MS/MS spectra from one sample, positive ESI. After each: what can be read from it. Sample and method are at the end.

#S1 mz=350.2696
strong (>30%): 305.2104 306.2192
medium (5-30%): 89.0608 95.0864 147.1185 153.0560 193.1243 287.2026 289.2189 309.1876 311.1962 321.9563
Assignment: Ion formula probably C21H36NO3+. Estimated probability 0.59. Retention time: 311 s.
Chance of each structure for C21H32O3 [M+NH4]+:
oxymetholone, CC12CC(=CO)C(=O)CC1CCC1C2CCC2(C)C1CCC2(C)O, p=0.09
Alfaxalone, CC(=O)C1CCC2C3CCC4CC(O)CCC4(C)C3C(=O)CC12C, p=0.04
other, p=0.87
Peak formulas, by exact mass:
95.0864 C7H11+
153.0560 C8H9O3+
287.2026 C19H27O2+
305.2104 C19H29O3+
306.2192 C19H30O3+•

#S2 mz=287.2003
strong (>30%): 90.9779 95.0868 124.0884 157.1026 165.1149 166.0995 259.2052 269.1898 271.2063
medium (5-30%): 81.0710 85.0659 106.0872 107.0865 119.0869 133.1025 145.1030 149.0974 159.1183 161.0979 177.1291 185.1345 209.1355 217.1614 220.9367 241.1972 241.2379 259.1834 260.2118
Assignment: Mass differences fit H2O to 269.1898, CO to 259.2052. By mass alone: 107.0865 C8H11+. Retention time: 311 s.

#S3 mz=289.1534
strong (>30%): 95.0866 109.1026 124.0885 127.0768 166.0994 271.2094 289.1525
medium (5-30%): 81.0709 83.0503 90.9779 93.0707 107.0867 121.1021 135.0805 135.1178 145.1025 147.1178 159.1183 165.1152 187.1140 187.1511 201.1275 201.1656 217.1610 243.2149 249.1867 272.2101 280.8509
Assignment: By mass alone: 147.1178 C11H15+, 135.1178 C10H15+, 121.1021 C9H13+, 93.0707 C7H9+. Retention time: 314 s.

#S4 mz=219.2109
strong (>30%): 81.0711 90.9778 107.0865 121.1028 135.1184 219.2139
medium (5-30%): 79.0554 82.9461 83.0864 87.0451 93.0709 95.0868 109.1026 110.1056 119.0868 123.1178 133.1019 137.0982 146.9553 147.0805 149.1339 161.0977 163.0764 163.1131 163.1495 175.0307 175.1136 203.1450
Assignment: Ion formula C16H27+; adduct and structure open. This scan alone may not settle the call. Retention time: 312 s.

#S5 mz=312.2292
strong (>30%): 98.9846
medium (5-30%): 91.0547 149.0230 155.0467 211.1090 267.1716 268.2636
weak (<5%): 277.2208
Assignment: Ion formula probably C14H35NO4P+. Estimated probability 0.54. Retention time: 313 s.
Peak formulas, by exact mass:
91.0547 C7H7+
98.9846 H4O4P+
155.0467 C4H12O4P+
211.1090 C8H20O4P+
267.1716 C12H28O4P+

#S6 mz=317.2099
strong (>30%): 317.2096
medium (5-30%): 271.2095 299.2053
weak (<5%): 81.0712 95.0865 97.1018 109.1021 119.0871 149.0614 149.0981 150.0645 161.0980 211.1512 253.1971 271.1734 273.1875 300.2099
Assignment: By mass alone: 109.1021 C8H13+, 97.1018 C7H13+, 95.0865 C7H11+. Retention time: 310 s.

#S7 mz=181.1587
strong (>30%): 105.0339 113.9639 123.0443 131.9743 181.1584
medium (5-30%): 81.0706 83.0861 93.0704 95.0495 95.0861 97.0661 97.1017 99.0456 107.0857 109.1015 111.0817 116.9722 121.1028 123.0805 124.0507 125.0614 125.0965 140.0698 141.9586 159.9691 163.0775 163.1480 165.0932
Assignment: Ion formula C12H21O+; adduct and structure open. Much of the strong signal is not assigned to this ion. Retention time: 311 s.

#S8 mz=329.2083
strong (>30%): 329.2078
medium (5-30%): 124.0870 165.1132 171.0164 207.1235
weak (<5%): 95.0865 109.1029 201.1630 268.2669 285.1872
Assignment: Ion formula C19H30NaO3+; adduct and structure open. This ion alone may not settle the call. Retention time: 310 s.

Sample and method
Listed for the study as a whole: Homo sapiens, environmental samples
Instrument: Orbitrap (Q-Exactive)
Preparation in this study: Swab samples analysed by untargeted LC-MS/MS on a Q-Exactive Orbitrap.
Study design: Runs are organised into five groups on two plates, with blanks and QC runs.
This injection: material: swab
